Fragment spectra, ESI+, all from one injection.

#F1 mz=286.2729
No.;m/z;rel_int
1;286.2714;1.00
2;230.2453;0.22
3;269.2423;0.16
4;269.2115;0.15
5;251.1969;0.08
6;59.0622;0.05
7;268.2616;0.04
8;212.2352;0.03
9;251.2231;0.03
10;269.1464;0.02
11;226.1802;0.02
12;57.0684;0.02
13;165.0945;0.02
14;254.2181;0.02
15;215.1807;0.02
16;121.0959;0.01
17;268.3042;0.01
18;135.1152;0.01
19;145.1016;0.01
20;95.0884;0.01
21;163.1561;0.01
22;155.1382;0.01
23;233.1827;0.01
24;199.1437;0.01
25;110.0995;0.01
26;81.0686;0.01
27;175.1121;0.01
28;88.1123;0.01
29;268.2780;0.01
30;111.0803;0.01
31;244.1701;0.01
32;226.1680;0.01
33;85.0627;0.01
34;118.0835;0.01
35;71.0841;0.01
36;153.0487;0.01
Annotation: Ion formula C17H36NO2+; adduct and structure open. This scan alone may not settle the call. tR 1.7 min.

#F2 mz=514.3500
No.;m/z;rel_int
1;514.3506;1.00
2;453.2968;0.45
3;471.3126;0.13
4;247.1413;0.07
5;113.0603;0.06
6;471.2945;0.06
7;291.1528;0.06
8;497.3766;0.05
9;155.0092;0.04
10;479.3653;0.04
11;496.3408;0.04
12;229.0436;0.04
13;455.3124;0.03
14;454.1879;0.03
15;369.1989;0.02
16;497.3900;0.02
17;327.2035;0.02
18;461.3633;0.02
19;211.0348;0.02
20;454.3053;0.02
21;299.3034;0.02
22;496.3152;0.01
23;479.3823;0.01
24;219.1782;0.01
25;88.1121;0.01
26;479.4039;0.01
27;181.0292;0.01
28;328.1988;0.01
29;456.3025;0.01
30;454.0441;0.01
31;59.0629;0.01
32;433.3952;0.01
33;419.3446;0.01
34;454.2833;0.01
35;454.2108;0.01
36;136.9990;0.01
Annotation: Small ions: 113.0603 C6H9O2+. Formula candidates: C26H48N3O7+ 0.12. tR 2.1 min.

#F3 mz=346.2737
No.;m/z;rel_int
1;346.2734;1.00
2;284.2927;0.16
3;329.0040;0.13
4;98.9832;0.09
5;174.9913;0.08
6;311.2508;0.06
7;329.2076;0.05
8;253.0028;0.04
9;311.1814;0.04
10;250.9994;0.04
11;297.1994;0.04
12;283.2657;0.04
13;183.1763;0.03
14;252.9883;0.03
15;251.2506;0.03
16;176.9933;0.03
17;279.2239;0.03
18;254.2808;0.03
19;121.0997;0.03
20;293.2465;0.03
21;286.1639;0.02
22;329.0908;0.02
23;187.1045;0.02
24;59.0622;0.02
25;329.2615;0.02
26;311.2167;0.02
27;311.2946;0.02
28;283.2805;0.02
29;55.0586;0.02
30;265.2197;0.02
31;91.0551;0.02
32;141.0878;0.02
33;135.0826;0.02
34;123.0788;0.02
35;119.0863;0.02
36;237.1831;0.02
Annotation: Tentative composition C22H36NO2+. This scan alone may not settle the call. tR 1.6 min.

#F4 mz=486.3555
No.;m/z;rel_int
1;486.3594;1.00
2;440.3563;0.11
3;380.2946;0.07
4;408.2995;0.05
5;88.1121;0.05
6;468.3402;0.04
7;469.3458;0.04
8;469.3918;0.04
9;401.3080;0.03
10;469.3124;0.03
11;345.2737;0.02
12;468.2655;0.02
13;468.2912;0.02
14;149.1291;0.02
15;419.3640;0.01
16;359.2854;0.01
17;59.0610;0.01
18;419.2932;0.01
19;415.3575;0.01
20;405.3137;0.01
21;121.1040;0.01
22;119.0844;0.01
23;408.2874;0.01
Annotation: Small ions: 119.0844 C9H11+, 88.1121 C5H14N+, 59.0610 C2H7N2+. tR 1.5 min.

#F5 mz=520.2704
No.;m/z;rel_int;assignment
1;503.2439;1.00;C31H35O6+ loss of NH3
2;520.2744;0.29;
3;249.1118;0.13;C14H17O4+
4;119.0847;0.12;C9H11+
5;105.0696;0.09;C8H9+
6;383.1917;0.06;
7;133.0606;0.04;
8;383.1434;0.03;
9;503.3561;0.03;
10;119.0499;0.03;
11;461.2552;0.03;
12;503.3118;0.02;
13;399.3215;0.02;
14;443.3188;0.02;
15;397.1686;0.02;
16;369.1752;0.02;
17;159.0706;0.02;
18;443.3446;0.02;
19;313.2705;0.02;
20;457.2092;0.01;
21;160.0719;0.01;
22;369.1593;0.01;
23;383.3251;0.01;
24;257.1715;0.01;
25;88.1099;0.01;
26;379.3040;0.01;
27;503.3333;0.01;
28;184.0741;0.01;
Annotation: Tentative composition C31H38NO6+. tR 1.7 min.

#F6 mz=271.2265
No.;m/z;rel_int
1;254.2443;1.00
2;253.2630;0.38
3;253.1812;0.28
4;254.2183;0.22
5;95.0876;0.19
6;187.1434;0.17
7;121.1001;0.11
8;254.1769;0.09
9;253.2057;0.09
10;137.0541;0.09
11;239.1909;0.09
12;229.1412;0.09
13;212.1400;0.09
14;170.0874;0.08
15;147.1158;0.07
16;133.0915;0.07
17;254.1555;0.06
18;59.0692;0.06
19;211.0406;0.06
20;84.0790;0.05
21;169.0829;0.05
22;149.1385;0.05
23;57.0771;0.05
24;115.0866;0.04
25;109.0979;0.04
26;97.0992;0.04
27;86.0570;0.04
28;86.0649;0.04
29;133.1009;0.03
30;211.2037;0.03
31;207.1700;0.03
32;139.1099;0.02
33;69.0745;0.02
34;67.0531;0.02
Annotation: Unassigned. tR 1.8 min.

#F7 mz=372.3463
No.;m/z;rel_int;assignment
1;372.3481;1.00;precursor
2;283.2620;0.76;C18H35O2+ loss of C4H11NO
3;355.1070;0.19;
4;323.2560;0.13;
5;355.2805;0.12;
6;337.2691;0.06;
7;337.3102;0.05;C22H41O2+ loss of H2O + NH3
8;59.0620;0.05;
9;233.1506;0.04;
10;88.1129;0.04;
11;295.2632;0.03;C19H35O2+ loss of C3H11NO
12;355.2444;0.03;
13;111.1183;0.03;
14;355.2238;0.03;
15;305.2458;0.03;
16;60.0841;0.02;
17;123.1143;0.02;
18;355.3160;0.02;
19;355.1939;0.02;
20;331.1223;0.02;
21;129.0558;0.02;
22;81.0686;0.02;
23;149.1339;0.02;
24;281.2555;0.02;
25;105.0312;0.02;
26;109.1008;0.01;
27;229.1382;0.01;
28;354.3483;0.01;
29;337.2379;0.01;
30;147.1166;0.01;
31;319.2671;0.01;
32;60.0680;0.01;
33;85.1026;0.01;
34;233.1657;0.01;
35;293.2345;0.01;
36;211.1638;0.01;
Annotation: Tentative composition C22H46NO3+. This scan alone may not settle the call. tR 1.7 min.

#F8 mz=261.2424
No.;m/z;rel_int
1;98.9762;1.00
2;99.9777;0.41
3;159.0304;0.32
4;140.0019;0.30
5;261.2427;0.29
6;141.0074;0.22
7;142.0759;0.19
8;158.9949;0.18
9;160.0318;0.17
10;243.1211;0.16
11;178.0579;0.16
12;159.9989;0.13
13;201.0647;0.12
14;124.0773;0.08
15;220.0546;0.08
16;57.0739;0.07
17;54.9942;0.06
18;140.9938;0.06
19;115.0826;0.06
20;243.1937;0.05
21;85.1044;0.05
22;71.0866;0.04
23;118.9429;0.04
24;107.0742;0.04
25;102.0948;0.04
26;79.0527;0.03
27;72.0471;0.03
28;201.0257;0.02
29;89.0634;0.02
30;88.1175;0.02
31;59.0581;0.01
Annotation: Tentative composition C15H33O3+. The call may need more than this one scan. tR 1.6 min.

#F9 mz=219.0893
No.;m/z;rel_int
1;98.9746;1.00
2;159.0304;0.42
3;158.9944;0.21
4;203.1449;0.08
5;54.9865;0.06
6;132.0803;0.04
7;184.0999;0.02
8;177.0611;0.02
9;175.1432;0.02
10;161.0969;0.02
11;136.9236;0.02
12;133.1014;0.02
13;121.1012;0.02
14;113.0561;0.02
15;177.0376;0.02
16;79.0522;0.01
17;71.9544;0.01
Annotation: Likely metal adduct ion. tR 1.8 min.

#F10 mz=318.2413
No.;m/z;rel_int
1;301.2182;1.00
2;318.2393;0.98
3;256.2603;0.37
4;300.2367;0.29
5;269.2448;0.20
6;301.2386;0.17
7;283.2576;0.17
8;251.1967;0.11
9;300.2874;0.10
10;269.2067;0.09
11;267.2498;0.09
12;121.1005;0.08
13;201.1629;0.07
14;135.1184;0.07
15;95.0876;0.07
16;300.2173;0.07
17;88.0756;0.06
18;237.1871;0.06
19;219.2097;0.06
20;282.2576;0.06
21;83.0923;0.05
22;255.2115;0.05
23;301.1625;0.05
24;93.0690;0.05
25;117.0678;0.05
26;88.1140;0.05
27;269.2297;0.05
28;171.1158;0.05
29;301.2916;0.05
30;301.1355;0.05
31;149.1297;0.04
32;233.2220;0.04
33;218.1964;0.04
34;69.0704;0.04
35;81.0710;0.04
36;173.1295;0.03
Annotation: Tentative composition C20H32NO2+. tR 1.7 min.

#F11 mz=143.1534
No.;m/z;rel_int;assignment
1;143.1536;1.00;precursor
2;101.1080;0.16;C5H13N2+ loss of C3H6
3;59.0628;0.11;
4;102.0907;0.05;
5;84.0812;0.05;C5H10N+ loss of C3H9N
6;96.0811;0.02;
7;101.0325;0.02;
8;60.0457;0.01;
9;125.1071;0.01;
Annotation: C8H19N2+; most likely C8H18N2 as [M+H]+. No structure assigned. Class: Organonitrogen compounds. tR 1.9 min.
Ranked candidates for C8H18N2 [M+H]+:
- N,N'-di(propan-2-yl)ethene-1,2-diamine, CC(C)NC=CNC(C)C: 0.06
- N,N'-di(propan-2-yl)ethanimidamide, CC(=NC(C)C)NC(C)C: 0.06
- none of these: 0.88

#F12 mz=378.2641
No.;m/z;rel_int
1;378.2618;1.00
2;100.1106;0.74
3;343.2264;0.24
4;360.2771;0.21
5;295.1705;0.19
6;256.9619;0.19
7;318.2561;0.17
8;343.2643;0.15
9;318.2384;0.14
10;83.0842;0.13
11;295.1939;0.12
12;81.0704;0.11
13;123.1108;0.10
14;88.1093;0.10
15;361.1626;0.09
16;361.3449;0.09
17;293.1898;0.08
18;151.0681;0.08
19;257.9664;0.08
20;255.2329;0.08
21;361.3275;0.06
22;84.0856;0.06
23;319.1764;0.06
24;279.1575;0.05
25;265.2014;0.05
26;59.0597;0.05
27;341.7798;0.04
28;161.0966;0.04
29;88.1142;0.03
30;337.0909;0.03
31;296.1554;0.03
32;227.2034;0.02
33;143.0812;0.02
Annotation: Tentative composition C22H36NO4+. tR 1.8 min.

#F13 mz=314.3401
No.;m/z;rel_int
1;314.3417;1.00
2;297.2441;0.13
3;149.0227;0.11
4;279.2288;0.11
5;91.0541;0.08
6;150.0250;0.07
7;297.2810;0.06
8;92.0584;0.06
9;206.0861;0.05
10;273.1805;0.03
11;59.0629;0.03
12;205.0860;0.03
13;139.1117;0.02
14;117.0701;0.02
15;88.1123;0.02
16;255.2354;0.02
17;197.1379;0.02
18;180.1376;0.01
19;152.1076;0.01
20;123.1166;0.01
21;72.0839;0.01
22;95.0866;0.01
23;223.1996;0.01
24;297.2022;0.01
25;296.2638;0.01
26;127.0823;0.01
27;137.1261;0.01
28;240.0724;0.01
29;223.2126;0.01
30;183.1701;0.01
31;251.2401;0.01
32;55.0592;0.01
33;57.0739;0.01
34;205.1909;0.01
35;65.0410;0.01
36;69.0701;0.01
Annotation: Small ions: 91.0541 C7H7+, 88.1123 C5H14N+, 69.0701 C5H9+. tR 1.5 min.

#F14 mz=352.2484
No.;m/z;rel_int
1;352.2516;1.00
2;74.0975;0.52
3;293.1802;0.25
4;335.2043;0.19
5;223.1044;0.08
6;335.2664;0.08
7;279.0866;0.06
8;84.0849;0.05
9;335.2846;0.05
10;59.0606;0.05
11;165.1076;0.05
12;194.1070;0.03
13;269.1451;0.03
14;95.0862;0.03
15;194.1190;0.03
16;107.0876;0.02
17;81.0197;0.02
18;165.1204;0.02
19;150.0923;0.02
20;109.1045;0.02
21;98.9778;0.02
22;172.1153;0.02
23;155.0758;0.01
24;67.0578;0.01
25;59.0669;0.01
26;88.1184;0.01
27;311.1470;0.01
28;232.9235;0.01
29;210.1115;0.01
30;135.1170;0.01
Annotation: Small ions: 95.0862 C7H11+, 59.0606 C2H7N2+. tR 1.6 min.

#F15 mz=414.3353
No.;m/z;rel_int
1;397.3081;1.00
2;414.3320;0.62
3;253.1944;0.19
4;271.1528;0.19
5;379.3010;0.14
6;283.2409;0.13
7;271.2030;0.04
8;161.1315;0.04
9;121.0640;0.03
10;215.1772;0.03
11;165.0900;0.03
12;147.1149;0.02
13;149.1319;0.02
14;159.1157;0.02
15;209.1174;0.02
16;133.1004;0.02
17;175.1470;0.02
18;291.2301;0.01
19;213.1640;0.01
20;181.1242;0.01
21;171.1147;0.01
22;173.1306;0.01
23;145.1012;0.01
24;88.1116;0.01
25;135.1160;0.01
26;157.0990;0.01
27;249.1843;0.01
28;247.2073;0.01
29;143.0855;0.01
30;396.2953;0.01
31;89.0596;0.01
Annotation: Precursor loses NH3 to 397.3081. Formula candidates: C27H44NO2+ 0.74. Under C27H44NO2+: main product ions: 397.3081 C27H41O2+, 283.2409 C21H31+, 271.2030 C19H27O+, 253.1944 C19H25+. tR 1.5 min.

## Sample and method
Organism: Mus musculus
Method: QTOF positive mode
Genotype: RAGE knockout
Material: macrophages
Treatment: BSA (control)
Data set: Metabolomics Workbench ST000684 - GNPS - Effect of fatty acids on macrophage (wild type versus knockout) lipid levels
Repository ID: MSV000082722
